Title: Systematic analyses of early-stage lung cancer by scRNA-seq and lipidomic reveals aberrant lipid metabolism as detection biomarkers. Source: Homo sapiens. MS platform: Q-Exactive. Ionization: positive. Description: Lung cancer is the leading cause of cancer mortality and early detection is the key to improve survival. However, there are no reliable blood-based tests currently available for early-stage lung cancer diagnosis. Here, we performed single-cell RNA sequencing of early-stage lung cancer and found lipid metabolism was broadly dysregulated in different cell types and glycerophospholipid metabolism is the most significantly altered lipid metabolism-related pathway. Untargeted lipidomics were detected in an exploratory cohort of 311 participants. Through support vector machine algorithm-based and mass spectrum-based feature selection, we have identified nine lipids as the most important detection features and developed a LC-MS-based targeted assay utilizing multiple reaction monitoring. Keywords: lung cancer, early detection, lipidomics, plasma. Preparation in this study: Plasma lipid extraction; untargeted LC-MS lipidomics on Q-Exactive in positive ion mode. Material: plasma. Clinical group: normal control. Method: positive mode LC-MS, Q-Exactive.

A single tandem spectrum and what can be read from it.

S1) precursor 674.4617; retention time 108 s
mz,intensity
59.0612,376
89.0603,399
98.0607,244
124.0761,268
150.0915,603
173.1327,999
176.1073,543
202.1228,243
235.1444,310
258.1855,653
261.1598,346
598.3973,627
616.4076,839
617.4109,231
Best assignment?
Small ions: 89.0603 C4H9O2+, 59.0612 C2H7N2+. Possible markers: 89.0603 (polyethylene glycol unit).
